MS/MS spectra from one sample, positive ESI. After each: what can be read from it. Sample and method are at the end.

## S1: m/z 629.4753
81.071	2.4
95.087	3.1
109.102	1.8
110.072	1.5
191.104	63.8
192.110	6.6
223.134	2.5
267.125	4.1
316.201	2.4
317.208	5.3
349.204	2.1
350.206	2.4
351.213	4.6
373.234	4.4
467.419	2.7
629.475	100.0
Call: Ion formula probably C37H66NaO6+. RT 6.6 min.
Peaks:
191.104: C10H16NaO2+
267.125: C14H19O5+
317.208: C18H30NaO3+
629.475: C37H66NaO6+ (precursor)

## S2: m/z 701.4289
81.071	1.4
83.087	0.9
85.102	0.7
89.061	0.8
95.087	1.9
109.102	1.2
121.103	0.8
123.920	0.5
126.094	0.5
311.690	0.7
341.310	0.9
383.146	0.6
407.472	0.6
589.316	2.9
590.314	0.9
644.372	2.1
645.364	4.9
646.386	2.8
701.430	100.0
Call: Low-mass fragments fit 109.102 C8H13+, 95.087 C7H11+, 83.087 C6H11+. No formula scored well. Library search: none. RT 6.6 min.

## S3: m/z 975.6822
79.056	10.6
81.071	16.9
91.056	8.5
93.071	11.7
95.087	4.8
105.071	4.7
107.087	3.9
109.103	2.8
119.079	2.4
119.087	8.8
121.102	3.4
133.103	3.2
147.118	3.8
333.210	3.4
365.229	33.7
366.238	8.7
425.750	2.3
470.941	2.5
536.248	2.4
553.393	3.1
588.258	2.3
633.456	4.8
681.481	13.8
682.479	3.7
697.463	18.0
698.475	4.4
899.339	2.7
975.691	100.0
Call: Low-mass fragments fit 147.118 C11H15+, 107.087 C8H11+, 81.071 C6H9+. No formula scored well. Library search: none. RT 6.6 min.

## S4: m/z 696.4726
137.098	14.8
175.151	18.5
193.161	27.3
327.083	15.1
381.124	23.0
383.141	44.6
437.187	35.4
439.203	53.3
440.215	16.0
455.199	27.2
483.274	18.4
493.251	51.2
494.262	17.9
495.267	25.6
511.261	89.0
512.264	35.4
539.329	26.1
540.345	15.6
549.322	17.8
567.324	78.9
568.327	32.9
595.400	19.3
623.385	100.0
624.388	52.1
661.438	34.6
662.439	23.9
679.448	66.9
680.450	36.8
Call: Mass differences fit NH3 to 679.448, H2O + NH3 to 661.438. No formula scored well. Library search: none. RT 6.6 min.

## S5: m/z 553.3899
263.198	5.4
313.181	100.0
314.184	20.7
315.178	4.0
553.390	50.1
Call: Likely formula C30H58O5S ([M+Na]+, ion C30H58NaO5S+). (p = 0.71). RT 6.6 min.
Possible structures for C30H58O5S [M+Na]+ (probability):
Didodecyl 3,3'-sulphinylbispropionate, CCCCCCCCCCCCOC(=O)CC[S+]([O-])CCC(=O)OCCCCCCCCCCCC: 0.37
none of these: 0.63
Peaks:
263.198: C15H28NaO2+
313.181: C15H30NaO3S+
553.390: C30H58NaO5S+ (precursor)

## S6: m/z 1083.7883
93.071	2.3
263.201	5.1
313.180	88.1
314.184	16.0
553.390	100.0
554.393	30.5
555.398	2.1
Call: Ion formula probably C60H116NaO10S2+. Another ion of the same compound would help confirm this. Much of the strong signal is not assigned to this ion. RT 6.7 min.

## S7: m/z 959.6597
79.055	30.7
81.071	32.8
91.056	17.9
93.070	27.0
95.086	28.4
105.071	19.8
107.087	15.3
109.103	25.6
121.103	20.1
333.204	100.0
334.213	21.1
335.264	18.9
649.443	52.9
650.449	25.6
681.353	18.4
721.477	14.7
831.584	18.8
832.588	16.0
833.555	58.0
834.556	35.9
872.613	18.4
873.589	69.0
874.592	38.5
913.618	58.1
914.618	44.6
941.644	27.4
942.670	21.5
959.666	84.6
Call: Mass differences fit C2H6O to 913.618. Low-mass fragments fit 95.086 C7H11+, 93.070 C7H9+, 81.071 C6H9+, 79.055 C6H7+. No formula scored well. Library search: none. RT 6.7 min.

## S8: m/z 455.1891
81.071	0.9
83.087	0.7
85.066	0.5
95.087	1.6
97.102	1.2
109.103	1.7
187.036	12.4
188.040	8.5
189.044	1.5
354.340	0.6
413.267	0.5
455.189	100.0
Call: [M+Na]+ of C20H32O10; best candidate, uncertain: 1,4,7,14,17,20-hexaoxacyclohexacosane-8,13,21,26-tetrone, O=C1CCCCC(=O)OCCOCCOC(=O)CCCCC(=O)OCCOCCO1. Another ion of the same compound would help confirm this. (p = 0.60). RT 6.7 min.
Peaks:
81.071: C6H9+
83.087: C6H11+
85.066: C5H9O+
97.102: C7H13+
187.036: C9H8NaO3+
455.189: C20H32NaO10+ (precursor)

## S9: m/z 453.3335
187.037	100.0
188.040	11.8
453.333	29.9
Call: Ion formula probably C28H46NaO3+. (p = 0.58). RT 6.7 min.
Possible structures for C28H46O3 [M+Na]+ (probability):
Cc1c(O)cc2c(c1C=O)OC(C)(CCCC(C)CCCC(C)CCCC(C)C)CC2: 0.11
Cc1cc(O)c(C=O)c2c1OC(C)(CCCC(C)CCCC(C)CCCC(C)C)CC2: 0.10
CC(=O)c1c(O)ccc2c1OC(C)(CCCC(C)CCCC(C)CCCC(C)C)CC2: 0.06
CC(=O)c1cc2c(cc1O)OC(C)(CCCC(C)CCCC(C)CCCC(C)C)CC2: 0.04
none of these: 0.69
Peaks:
187.037: C9H8NaO3+
453.333: C28H46NaO3+ (precursor)

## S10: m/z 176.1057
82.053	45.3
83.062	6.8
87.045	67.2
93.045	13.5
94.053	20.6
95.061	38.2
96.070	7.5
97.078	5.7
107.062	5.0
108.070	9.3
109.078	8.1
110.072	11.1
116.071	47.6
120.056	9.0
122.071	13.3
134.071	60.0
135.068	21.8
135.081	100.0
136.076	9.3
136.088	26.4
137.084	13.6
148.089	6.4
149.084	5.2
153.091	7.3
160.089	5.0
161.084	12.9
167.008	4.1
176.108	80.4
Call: Ion formula probably C11H14NO+. RT 6.7 min.

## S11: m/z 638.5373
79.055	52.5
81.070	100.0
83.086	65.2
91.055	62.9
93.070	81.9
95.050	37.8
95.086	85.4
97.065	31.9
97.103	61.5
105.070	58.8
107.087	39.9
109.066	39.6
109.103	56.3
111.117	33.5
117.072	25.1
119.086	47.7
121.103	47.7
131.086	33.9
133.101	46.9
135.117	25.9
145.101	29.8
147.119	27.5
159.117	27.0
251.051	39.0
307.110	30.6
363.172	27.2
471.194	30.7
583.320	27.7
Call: Low-mass fragments fit 159.117 C12H15+, 145.101 C11H13+, 135.117 C10H15+, 133.101 C10H13+, 131.086 C10H11+, 119.086 C9H11+, 111.117 C8H15+, 105.070 C8H9+, 97.065 C6H9O+, 95.086 C7H11+, 95.050 C6H7O+, 93.070 C7H9+, 91.055 C7H7+, 83.086 C6H11+, 81.070 C6H9+, 79.055 C6H7+. No formula scored well. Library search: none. RT 6.7 min.

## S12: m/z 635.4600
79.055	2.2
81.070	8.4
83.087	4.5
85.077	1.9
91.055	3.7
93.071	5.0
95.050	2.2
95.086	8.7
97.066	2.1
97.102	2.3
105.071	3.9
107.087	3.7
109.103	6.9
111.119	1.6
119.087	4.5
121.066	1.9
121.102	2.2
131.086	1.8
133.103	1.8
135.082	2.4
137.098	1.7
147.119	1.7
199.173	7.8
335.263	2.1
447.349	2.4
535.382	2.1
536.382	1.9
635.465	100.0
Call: Low-mass fragments fit 131.086 C10H11+, 121.066 C8H9O+, 107.087 C8H11+, 97.066 C6H9O+, 95.086 C7H11+, 95.050 C6H7O+, 91.055 C7H7+, 85.077 C4H9N2+, 81.070 C6H9+. No formula scored well. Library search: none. RT 6.7 min.

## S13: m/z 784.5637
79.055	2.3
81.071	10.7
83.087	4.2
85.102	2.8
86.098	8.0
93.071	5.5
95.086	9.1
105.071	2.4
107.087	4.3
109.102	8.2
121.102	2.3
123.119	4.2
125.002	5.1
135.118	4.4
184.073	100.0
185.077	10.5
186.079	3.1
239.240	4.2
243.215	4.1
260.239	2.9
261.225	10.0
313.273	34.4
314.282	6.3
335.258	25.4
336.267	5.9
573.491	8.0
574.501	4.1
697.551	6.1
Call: Low-mass fragments fit 109.102 C8H13+, 95.086 C7H11+. No formula scored well. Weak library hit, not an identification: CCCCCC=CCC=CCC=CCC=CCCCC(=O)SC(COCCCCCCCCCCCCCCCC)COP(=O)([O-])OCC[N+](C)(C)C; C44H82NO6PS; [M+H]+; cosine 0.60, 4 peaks. RT 6.7 min.

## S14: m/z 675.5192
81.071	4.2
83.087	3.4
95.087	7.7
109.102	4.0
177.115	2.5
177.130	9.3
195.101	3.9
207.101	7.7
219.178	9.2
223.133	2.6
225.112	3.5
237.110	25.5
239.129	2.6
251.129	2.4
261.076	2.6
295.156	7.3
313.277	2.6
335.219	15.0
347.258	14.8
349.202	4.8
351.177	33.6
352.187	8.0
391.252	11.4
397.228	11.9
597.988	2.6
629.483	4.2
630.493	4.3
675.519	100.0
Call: Ion formula probably C39H72NaO7+. Another ion of the same compound would help confirm this. (p = 0.68). RT 6.7 min.
Peaks:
83.087: C6H11+
95.087: C7H11+
109.102: C8H13+
195.101: C11H15O3+
207.101: C12H15O3+
223.133: C13H19O3+
225.112: C12H17O4+
237.110: C11H18NaO4+
239.129: C13H19O4+
251.129: C14H19O4+
295.156: C16H23O5+
335.219: C18H32NaO4+
349.202: C20H29O5+
675.519: C39H72NaO7+ (precursor)

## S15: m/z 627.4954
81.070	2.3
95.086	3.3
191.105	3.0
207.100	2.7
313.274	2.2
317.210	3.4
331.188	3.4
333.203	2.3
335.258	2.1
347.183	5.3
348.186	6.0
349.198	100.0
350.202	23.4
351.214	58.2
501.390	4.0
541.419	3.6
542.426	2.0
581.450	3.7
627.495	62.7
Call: Ion formula probably C38H68NaO5+. RT 6.8 min.
Peaks:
347.183: C18H28NaO5+
349.198: C18H30NaO5+
351.214: C18H32NaO5+
627.495: C38H68NaO5+ (precursor)

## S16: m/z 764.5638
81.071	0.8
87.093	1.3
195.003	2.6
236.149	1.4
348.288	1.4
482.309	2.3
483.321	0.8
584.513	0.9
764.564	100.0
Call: Ion formula probably C42H79NNaO9+. A better scan would help confirm this. (p = 0.80). RT 6.8 min.
Peaks:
81.071: C6H9+
236.149: C10H22NO5+
348.288: C20H39NNaO2+
482.309: C24H45NNaO7+
483.321: C26H45NO7+•
764.564: C42H79NNaO9+ (precursor)

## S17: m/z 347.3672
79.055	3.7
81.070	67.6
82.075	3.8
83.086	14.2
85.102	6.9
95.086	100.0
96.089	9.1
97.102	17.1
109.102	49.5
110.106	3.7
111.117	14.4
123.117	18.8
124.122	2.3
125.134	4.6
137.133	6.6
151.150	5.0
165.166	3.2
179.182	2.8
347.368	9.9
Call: Ion formula probably C25H47+. (p = 0.72). RT 6.8 min.
Peaks:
81.070: C6H9+
83.086: C6H11+
85.102: C6H13+
95.086: C7H11+
97.102: C7H13+
109.102: C8H13+
111.117: C8H15+
137.133: C10H17+
347.368: C25H47+ (precursor)

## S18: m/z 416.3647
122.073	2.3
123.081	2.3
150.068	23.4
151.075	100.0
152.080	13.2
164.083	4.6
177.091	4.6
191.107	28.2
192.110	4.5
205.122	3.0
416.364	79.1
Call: Formula candidates: C24H51NO2P+ (score 0.09, explains 79%). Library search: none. RT 6.9 min.

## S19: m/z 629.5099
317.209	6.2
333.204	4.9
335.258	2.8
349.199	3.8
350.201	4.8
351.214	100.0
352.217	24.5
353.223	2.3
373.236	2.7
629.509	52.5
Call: Formula candidates: C35H69N2O7+ (score 0.36, explains 58%). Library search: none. RT 6.9 min.

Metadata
Source: Zea mays
Instrument: Q-Exactive
Health: healthy
Method: Q-Exactive LC-MS/MS
Title: 3D-Maize I
